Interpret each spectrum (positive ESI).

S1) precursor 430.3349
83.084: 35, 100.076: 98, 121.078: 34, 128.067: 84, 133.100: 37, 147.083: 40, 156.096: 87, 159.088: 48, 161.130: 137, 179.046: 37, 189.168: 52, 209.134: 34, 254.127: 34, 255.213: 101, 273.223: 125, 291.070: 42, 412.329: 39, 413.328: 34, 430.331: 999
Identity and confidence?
Ion formula probably C27H44NO3+. Retention time: 171 s.

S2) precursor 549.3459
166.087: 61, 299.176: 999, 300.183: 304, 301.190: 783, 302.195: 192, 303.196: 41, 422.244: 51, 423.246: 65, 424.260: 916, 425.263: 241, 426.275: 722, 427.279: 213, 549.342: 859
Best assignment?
C32H45N4O4+; most likely C32H44N4O4 as [M+H]+. No structure assigned. Class: Tetrapyrroles and derivatives. Estimated probability 0.95. Retention time: 218 s.
Annotated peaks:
  549.342 C32H45N4O4+ (precursor)
  424.260 C30H34NO+
  301.190 C18H25N2O2+

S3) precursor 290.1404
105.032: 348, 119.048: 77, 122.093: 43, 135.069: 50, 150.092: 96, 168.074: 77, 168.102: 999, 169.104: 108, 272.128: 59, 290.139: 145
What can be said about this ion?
C16H20NO4+; most likely C16H19NO4 as [M+H]+. No structure assigned. This scan alone may not settle the call. Estimated probability 0.71. Retention time: 50 s.
Possible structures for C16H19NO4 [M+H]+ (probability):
  Benzoylecgonine, CN1C2CCC1C(C(=O)O)C(OC(=O)c1ccccc1)C2, p=0.17
  Norcocaine, COC(=O)C1C2CCC(CC1OC(=O)c1ccccc1)N2, p=0.06
  other, p=0.77
Annotated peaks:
  290.139 C16H20NO4+ (precursor)
  272.128 C16H18NO3+ (loss of H2O)
  168.102 C9H14NO2+
  119.048 C8H7O+

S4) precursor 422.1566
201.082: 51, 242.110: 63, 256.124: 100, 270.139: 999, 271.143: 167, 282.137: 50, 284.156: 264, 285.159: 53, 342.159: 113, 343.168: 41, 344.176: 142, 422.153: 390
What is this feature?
Tentatively CC(C)c1nc(N(C)S(C)(=O)=O)nc(-c2ccc(F)cc2)c1C=CC1OCCO1 or a related isomer (C20H24FN3O4S, [M+H]+). Estimated probability 0.52. Retention time: 358 s.
Annotated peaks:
  422.153 C20H25FN3O4S+ (precursor)
  344.176 C19H23FN3O2+ (loss of CH2O2S)
  342.159 C19H21FN3O2+ (loss of CH4O2S)
  270.139 C16H17FN3+
  242.110 C11H17FN3S+

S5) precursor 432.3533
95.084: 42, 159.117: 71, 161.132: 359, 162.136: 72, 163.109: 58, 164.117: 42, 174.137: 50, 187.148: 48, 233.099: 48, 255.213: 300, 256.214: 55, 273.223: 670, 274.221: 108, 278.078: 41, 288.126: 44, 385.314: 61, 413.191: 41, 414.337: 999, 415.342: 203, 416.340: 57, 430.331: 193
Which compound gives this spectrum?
Losses from the precursor: H2O to 414.337. Small ions: 161.132 C12H17+. Formula candidates: C24H50NO3S+ 0.43. Retention time: 202 s.

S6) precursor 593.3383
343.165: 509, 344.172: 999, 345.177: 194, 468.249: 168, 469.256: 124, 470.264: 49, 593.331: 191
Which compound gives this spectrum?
C33H45N4O6+; most likely C33H44N4O6 as [M+H]+. No structure assigned. Class: Tetrapyrroles and derivatives. Estimated probability 0.74. Retention time: 174 s.
Possible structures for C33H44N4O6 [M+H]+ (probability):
  CCC1=C(C)C(Cc2[nH]c(C=C3N=C(CC4NC(=O)C(C)C4CC)C(C)=C3CCC(=O)O)c(CCC(=O)O)c2C)NC1=O (in silico), p=0.16
  other, p=0.84
Annotated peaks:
  593.331 C33H45N4O6+ (precursor)
  470.264 C26H36N3O5+
  469.256 C28H37O6+
  344.172 C19H24N2O4+•
  343.165 C22H21N3O+•

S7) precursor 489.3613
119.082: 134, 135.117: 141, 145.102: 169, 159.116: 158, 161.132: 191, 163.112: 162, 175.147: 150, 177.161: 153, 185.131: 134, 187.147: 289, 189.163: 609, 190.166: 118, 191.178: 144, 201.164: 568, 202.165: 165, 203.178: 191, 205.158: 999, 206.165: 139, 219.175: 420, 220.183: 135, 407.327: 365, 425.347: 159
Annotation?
[M+H]+ of C30H48O5: euscaphic acid, CC1CCC2(C(=O)O)CCC3(C)C(=CCC4C5(C)CC(O)C(O)C(C)(C)C5CCC43C)C2C1(C)O, or an isomer much like it. Retention time: 304 s.

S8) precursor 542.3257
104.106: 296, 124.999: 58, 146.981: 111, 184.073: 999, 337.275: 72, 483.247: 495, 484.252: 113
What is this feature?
Ion formula probably C26H50NNaO7P+. Class: Glycerophospholipids. Estimated probability 0.87. Retention time: 398 s.
Annotated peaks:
  483.247 C23H41NaO7P+ (loss of C3H9N)
  146.981 C2H5NaO4P+
  104.106 C5H14NO+

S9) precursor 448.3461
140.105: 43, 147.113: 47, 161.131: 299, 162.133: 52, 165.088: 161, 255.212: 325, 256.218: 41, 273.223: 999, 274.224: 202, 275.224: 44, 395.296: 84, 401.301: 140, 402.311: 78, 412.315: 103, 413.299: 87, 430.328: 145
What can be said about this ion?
The ion is C27H46NO4+. This scan alone may not settle the call. Retention time: 150 s.

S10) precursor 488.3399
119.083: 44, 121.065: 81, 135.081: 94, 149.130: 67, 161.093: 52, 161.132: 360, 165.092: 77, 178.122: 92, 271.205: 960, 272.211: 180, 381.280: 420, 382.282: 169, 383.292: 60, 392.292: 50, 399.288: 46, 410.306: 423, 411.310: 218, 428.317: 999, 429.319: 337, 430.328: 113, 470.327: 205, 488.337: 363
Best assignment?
C29H46NO5+; most likely C29H45NO5 as [M+H]+. No structure assigned. Retention time: 244 s.

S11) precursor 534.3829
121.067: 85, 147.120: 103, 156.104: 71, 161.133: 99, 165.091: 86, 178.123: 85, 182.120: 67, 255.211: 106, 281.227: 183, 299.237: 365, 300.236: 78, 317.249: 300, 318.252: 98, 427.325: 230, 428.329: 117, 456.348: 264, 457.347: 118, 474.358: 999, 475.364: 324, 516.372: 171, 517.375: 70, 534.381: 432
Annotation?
The ion is C31H52NO6+. This scan alone may not settle the call. Retention time: 230 s.

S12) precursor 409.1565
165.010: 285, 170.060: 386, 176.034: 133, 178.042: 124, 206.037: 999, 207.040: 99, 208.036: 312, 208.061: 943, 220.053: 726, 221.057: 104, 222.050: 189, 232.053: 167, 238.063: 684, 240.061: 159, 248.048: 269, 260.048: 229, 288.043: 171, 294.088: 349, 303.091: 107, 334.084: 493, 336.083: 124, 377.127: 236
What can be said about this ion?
amlodipine, CCOC(=O)C1=C(COCCN)NC(C)=C(C(=O)OC)C1c1ccccc1Cl; C20H25ClN2O5, [M+H]+. No standard was run. Retention time: 218 s.

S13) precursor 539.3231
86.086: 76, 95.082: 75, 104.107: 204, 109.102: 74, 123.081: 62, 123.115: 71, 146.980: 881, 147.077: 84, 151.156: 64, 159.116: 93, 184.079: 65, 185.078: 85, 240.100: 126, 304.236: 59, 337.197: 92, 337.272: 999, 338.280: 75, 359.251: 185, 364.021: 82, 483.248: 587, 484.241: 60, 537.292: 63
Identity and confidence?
Small ions: 159.116 C12H15+, 104.107 C5H14NO+. Possible markers: 104.107 (choline). Retention time: 386 s.

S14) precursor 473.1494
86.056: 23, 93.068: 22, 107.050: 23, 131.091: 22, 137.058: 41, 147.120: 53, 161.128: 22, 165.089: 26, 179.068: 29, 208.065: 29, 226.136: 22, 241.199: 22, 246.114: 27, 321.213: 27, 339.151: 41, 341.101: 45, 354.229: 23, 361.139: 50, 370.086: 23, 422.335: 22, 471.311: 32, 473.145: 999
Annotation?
Ion formula probably C22H27ClN2NaO6+. Another ion of the same compound would help confirm this. Estimated probability 0.89. Retention time: 302 s.
Annotated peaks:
  473.145 C22H27ClN2NaO6+ (precursor)
  341.101 C17H19ClN2NaO2+
  339.151 C14H24N2NaO6+
  226.136 C13H21ClN+
  208.065 C12H13ClO+•
  179.068 C8H12NaO3+
  161.128 C7H17N2O2+
  137.058 C8H9O2+

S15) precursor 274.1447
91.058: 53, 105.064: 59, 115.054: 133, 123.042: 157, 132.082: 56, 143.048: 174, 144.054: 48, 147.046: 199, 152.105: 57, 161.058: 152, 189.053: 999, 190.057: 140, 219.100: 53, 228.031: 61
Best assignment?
Ion formula probably C16H20NO3+. This scan alone may not settle the call. Estimated probability 0.75. Retention time: 195 s.
Annotated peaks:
  219.100 C13H15O3+ (loss of C3H5N)
  189.053 C11H9O3+ (loss of C5H11N)
  143.048 C10H7O+
  115.054 C9H7+

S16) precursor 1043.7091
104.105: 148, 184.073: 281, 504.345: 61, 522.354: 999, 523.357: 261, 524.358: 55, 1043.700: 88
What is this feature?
The ion is C52H105N2O14P2+. Some main peaks are unassigned, so the spectrum may be mixed. Retention time: 447 s.

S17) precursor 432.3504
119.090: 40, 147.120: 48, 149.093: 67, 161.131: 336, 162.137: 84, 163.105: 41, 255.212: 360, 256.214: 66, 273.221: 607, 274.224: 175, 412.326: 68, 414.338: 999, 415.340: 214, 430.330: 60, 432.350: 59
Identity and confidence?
The ion is C27H46NO3+. This scan alone may not settle the call. Retention time: 203 s.

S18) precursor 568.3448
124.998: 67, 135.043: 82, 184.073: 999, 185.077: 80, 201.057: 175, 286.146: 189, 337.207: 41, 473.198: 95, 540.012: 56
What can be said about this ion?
Likely the lipid LPC 22:6 (C30H50NO7P, [M+H]+). Estimated probability 0.77. Retention time: 391 s.
Annotated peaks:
  184.073 C5H15NO4P+
  135.043 C8H7O2+

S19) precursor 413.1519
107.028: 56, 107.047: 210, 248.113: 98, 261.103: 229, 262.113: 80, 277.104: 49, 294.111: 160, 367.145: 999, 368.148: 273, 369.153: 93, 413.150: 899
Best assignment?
The ion is C25H21N2O4+. This scan alone may not settle the call. Retention time: 164 s.

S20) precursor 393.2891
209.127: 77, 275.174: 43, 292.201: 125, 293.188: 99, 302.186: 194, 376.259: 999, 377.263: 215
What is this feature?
Tentatively CC(C)(C)C(=O)Nc1cc(NC(=O)C(C)(C)C)cc(NC(=O)C(C)(C)C)c1 or a related isomer (C21H33N3O3, [M+NH4]+). Class: Benzene and substituted derivatives. Estimated probability 0.52. Retention time: 318 s.
Possible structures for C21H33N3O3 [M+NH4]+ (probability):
  CC(C)(C)C(=O)Nc1cc(NC(=O)C(C)(C)C)cc(NC(=O)C(C)(C)C)c1, p=0.39
  N-[3,5-bis(2-methylbutanoylamino)phenyl]-2-methylbutanamide, CCC(C)C(=O)Nc1cc(NC(=O)C(C)CC)cc(NC(=O)C(C)CC)c1, p=0.05
  other, p=0.56
Annotated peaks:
  376.259 C21H34N3O3+ (loss of NH3)
  302.186 C19H26O3+•
  292.201 C16H26N3O2+
  275.174 C16H23N2O2+
  209.127 C11H17N2O2+

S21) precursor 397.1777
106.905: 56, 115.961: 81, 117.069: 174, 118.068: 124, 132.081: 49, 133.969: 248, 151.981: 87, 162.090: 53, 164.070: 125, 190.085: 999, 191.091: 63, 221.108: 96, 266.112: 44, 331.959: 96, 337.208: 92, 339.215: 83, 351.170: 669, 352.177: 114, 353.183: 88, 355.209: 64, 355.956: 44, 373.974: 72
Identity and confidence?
Tentatively Benazeprilat, O=C(O)CN1C(=O)C(NC(CCc2ccccc2)C(=O)O)CCc2ccccc21 or a related isomer (C22H24N2O5, [M+H]+). Class: Carboxylic acids and derivatives. Estimated probability 0.65. Retention time: 100 s.
Possible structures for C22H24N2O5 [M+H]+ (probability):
  Benazeprilat, O=C(O)CN1C(=O)C(NC(CCc2ccccc2)C(=O)O)CCc2ccccc21, p=0.65
  CC1(NC(CCc2ccccc2)C(=O)O)Cc2ccccc2N(CC(=O)O)C1=O, p=0.04
  CC(C(=O)O)N1C(=O)C(NC(CCc2ccccc2)C(=O)O)Cc2ccccc21, p=0.03
  other, p=0.28
Annotated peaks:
  353.183 C21H25N2O3+ (loss of CO2)
  352.177 C21H24N2O3+•
  351.170 C21H23N2O3+ (loss of CH2O2)
  190.085 C11H12NO2+
  164.070 C9H10NO2+
  162.090 C10H12NO+
  117.069 C9H9+

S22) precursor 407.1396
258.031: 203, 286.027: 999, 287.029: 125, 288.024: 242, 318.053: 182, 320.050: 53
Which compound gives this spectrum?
Amlodipine metabolite M9, CCOC(=O)c1c(COCCN)nc(C)c(C(=O)OC)c1-c1ccccc1Cl; C20H23ClN2O5, [M+H]+. No standard was run. Some main peaks are unassigned, so the spectrum may be mixed. Retention time: 186 s.

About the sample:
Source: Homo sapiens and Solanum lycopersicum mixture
Mass spectrometer: maXis
Extract: 70/30 methanol/water, SPE Oasis HLB
Material: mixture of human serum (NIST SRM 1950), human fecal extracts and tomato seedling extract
Serum percent: 50
Title: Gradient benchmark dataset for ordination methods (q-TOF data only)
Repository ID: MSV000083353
